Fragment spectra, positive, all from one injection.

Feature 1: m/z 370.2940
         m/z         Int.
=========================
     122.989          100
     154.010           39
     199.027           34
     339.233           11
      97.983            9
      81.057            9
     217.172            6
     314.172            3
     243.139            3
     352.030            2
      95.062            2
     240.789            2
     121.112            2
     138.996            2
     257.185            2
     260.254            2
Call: Ion formula probably C21H40NO4+. This scan alone may not settle the call. Elutes at 4.2 min.

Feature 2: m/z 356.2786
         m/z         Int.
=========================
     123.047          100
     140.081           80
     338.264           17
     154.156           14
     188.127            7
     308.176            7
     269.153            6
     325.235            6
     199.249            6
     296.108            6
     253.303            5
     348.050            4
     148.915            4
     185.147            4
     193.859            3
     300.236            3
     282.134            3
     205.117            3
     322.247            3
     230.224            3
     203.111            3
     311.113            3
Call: Ion formula probably C20H38NO4+. Some main peaks are unassigned, so the spectrum may be mixed. Elutes at 3.2 min.

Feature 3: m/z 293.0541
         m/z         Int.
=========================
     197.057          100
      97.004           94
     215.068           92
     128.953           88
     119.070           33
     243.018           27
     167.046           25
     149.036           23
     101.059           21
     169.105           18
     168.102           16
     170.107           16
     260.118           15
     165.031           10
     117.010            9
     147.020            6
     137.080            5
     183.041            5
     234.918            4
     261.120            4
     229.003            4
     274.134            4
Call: Likely inorganic or metal-containing ion. This scan alone may not settle the call. Estimated probability 0.73. Elutes at 2.6 min.

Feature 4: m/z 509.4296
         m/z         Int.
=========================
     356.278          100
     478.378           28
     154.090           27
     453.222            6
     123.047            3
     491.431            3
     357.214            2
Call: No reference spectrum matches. Tentative formulas, best first: C30H57N2O4+ (score 0.37, explains 49%). Elutes at 4.5 min.

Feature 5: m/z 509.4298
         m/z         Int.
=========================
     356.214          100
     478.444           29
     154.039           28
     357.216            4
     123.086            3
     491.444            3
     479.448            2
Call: Ion formula probably C30H57N2O4+. This scan alone may not settle the call. Elutes at 3.4 min.

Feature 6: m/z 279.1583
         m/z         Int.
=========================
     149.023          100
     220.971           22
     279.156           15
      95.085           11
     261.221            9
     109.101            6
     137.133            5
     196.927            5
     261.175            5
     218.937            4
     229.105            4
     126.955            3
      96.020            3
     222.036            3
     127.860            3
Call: C16H23O4+; most likely C16H22O4 as [M+H]+. No structure assigned. Likely class: Benzene and substituted derivatives. Estimated probability 0.92. Elutes at 3.3 min.
Ranked candidates for C16H22O4 [M+H]+: Dibutyl phthalate, CCCCOC(=O)c1ccccc1C(=O)OCCCC: 0.30 | Diisobutyl phthalate, CC(C)COC(=O)c1ccccc1C(=O)OCC(C)C: 0.11 | MEHP, CCCCC(CC)COC(=O)c1ccccc1C(=O)O: 0.08 | Octyl hydrogen phthalate, CCCCCCCCOC(=O)c1ccccc1C(=O)O: 0.05 | not listed: 0.46
Assigned peaks: 95.085 = C7H11+ loss of C9H12O4 | 109.101 = C8H13+ loss of C8H10O4 | 137.133 = C10H17+ loss of C6H6O4 | 149.023 = C8H5O3+ loss of C8H18O | 279.156 = C16H23O4+ (precursor)

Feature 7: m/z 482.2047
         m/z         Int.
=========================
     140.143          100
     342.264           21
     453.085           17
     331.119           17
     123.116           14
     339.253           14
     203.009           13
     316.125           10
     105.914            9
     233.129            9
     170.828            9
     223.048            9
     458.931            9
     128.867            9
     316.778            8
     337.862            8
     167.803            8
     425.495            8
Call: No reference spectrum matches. No formula scored well. Low-mass fragments fit 140.143 C9H18N+, 123.116 C9H15+. Elutes at 4.4 min.

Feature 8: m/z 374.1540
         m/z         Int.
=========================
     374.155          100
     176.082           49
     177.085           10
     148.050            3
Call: Tentatively Trazodone, O=c1n(CCCN2CCN(c3cccc(Cl)c3)CC2)nc2ccccn12 (C19H22ClN5O, [M+H]+). The selected precursor is its M+2 isotope peak. Estimated probability 0.55. Elutes at 3.7 min.

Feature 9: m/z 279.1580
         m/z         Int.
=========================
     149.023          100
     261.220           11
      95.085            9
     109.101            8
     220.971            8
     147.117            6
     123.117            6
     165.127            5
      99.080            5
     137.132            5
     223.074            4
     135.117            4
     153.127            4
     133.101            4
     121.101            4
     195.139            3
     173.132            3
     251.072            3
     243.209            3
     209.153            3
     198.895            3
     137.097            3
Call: C16H23O4+; most likely C16H22O4 as [M+H]+. No structure assigned. Likely class: Benzene and substituted derivatives. Estimated probability 0.92. Elutes at 4.7 min.
Ranked candidates for C16H22O4 [M+H]+: Dibutyl phthalate, CCCCOC(=O)c1ccccc1C(=O)OCCCC: 0.30 | Diisobutyl phthalate, CC(C)COC(=O)c1ccccc1C(=O)OCC(C)C: 0.07 | MEHP, CCCCC(CC)COC(=O)c1ccccc1C(=O)O: 0.05 | not listed: 0.58
Assigned peaks: 95.085 = C7H11+ loss of C9H12O4 | 99.080 = C6H11O+ loss of C10H12O3 | 109.101 = C8H13+ loss of C8H10O4 | 123.117 = C9H15+ loss of C7H8O4 | 135.117 = C10H15+ loss of C6H8O4 | 137.132 = C10H17+ loss of C6H6O4 | 147.117 = C11H15+ loss of C5H8O4 | 149.023 = C8H5O3+ loss of C8H18O | 165.127 = C11H17O+ loss of C5H6O3

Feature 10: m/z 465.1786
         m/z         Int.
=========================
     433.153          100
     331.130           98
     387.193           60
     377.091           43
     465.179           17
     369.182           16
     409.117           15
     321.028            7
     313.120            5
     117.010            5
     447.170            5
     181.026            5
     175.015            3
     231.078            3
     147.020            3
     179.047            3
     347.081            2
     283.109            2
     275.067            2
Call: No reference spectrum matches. Tentative formulas, best first: C20H35O8P2+ (score 0.42, explains 100%). Precursor loses CH4O to 433.153, C4H8 to 409.117. Elutes at 4.2 min.

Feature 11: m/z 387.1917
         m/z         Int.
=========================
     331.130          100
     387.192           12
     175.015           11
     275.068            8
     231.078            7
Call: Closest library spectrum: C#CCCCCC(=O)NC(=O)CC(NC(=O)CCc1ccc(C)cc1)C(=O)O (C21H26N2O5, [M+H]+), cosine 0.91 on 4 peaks; too weak to name it. Tentative formulas, best first: C19H32O6P+ (score 0.29, explains 100%). Precursor loses C4H8 to 331.130. Elutes at 4.2 min.

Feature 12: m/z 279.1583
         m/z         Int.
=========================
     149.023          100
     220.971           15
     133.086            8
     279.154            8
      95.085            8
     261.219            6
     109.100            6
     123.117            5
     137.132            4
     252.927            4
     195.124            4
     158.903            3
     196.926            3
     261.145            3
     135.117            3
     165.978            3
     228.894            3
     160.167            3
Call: C16H23O4+; most likely C16H22O4 as [M+H]+. No structure assigned. Likely class: Benzene and substituted derivatives. Estimated probability 0.92. Elutes at 3.7 min.
Ranked candidates for C16H22O4 [M+H]+: Dibutyl phthalate, CCCCOC(=O)c1ccccc1C(=O)OCCCC: 0.30 | Diisobutyl phthalate, CC(C)COC(=O)c1ccccc1C(=O)OCC(C)C: 0.11 | MEHP, CCCCC(CC)COC(=O)c1ccccc1C(=O)O: 0.08 | Octyl hydrogen phthalate, CCCCCCCCOC(=O)c1ccccc1C(=O)O: 0.05 | not listed: 0.46
Assigned peaks: 95.085 = C7H11+ loss of C9H12O4 | 109.100 = C8H13+ loss of C8H10O4 | 123.117 = C9H15+ loss of C7H8O4 | 137.132 = C10H17+ loss of C6H6O4 | 149.023 = C8H5O3+ loss of C8H18O

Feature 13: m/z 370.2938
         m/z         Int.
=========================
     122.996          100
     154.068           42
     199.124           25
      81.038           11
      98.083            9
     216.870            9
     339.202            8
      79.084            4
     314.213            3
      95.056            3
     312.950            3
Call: Ion formula probably C21H40NO4+. This scan alone may not settle the call. Elutes at 4.6 min.

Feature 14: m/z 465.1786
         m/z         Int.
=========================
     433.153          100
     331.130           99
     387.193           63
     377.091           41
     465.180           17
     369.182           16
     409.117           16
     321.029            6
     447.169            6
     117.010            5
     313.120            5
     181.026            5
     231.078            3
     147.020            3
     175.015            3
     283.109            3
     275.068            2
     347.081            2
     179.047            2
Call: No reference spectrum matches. Tentative formulas, best first: C27H30O5P+ (score 0.09, explains 100%). Precursor loses CH4O to 433.153, C4H8 to 409.117. Elutes at 4.1 min.

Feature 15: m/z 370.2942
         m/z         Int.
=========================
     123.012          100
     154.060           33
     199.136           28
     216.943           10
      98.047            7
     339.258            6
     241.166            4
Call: Ion formula probably C21H40NO4+. This scan alone may not settle the call. Elutes at 3.7 min.

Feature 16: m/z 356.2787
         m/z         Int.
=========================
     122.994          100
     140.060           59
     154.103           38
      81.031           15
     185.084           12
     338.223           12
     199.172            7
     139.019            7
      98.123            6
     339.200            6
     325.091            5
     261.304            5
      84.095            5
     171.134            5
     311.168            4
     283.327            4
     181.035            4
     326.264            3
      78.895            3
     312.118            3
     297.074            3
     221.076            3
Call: Ion formula probably C20H38NO4+. This scan alone may not settle the call. Elutes at 3.8 min.

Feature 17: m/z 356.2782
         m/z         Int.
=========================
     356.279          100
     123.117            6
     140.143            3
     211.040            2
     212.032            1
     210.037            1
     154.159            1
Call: C20H38NO4+; most likely C20H37NO4 as [M+H]+. No structure assigned. Likely class: Fatty Acyls. Estimated probability 0.70. Elutes at 4.8 min.
Ranked candidates for C20H37NO4 [M+H]+: CN1C(C)(C)CC(OC(=O)CCCCCCCCC(=O)O)CC1(C)C: 0.07 | CN1CCC(OC(=O)CCCCCCCCC(=O)O)C(C)(C)C1(C)C: 0.04 | CN1C(C)(C)CCC(OC(=O)CCCCCCCCC(=O)O)C1(C)C: 0.03 | not listed: 0.86
Assigned peaks: 123.117 = C9H15+ | 140.143 = C9H18N+ | 154.159 = C10H20N+ | 356.279 = C20H38NO4+ (precursor)

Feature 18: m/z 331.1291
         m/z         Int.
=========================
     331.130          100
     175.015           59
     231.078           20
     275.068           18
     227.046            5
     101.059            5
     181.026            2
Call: Ion formula probably C15H24O6P+. Estimated probability 0.50. Elutes at 4.6 min.
Ranked candidates for C15H23O6P [M+H]+: CCCCOP(=O)(OCC1(CO)COC1)Oc1ccccc1 (in silico): 0.15 | not listed: 0.85
Assigned peaks: 101.059 = C5H9O2+ | 175.015 = C6H8O4P+ loss of C9H16O2 | 227.046 = C10H12O4P+ loss of C5H12O2 | 231.078 = C10H16O4P+ loss of C5H8O2 | 275.068 = C11H16O6P+ loss of C4H8 | 331.130 = C15H24O6P+ (precursor)

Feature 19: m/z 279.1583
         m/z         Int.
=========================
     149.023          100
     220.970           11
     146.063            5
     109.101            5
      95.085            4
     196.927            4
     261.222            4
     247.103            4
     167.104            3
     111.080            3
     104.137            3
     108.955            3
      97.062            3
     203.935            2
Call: C16H23O4+; most likely C16H22O4 as [M+H]+. No structure assigned. Likely class: Benzene and substituted derivatives. Estimated probability 0.93. Elutes at 3.0 min.
Ranked candidates for C16H22O4 [M+H]+: Dibutyl phthalate, CCCCOC(=O)c1ccccc1C(=O)OCCCC: 0.30 | Diisobutyl phthalate, CC(C)COC(=O)c1ccccc1C(=O)OCC(C)C: 0.11 | MEHP, CCCCC(CC)COC(=O)c1ccccc1C(=O)O: 0.08 | Octyl hydrogen phthalate, CCCCCCCCOC(=O)c1ccccc1C(=O)O: 0.05 | not listed: 0.46
Assigned peaks: 95.085 = C7H11+ loss of C9H12O4 | 109.101 = C8H13+ loss of C8H10O4 | 149.023 = C8H5O3+ loss of C8H18O

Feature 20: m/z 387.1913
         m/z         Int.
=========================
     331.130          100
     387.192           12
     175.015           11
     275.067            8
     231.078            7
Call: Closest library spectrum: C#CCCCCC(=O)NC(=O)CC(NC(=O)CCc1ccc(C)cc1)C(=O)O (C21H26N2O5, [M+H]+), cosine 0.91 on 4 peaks; too weak to name it. Tentative formulas, best first: C19H32O6P+ (score 0.48, explains 100%). Precursor loses C4H8 to 331.130. Elutes at 4.7 min.

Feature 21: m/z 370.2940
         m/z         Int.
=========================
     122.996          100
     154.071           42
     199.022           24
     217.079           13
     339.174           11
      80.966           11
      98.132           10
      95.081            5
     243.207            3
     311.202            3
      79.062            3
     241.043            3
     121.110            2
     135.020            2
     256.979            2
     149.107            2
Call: Ion formula probably C21H40NO4+. This scan alone may not settle the call. Elutes at 3.9 min.

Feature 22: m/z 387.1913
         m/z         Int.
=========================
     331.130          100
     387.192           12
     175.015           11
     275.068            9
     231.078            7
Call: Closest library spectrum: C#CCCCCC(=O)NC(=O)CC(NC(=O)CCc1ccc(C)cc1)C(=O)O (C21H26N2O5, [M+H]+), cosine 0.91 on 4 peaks; too weak to name it. Tentative formulas, best first: C19H32O6P+ (score 0.48, explains 100%). Precursor loses C4H8 to 331.130. Elutes at 4.4 min.

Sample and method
Instrument: LTQ Velos ETD
Preparation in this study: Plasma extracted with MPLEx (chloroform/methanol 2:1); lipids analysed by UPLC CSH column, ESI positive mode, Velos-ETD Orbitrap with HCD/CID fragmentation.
Method: LC-MS/MS lipidomics, positive mode
Run type: pooled QC
Data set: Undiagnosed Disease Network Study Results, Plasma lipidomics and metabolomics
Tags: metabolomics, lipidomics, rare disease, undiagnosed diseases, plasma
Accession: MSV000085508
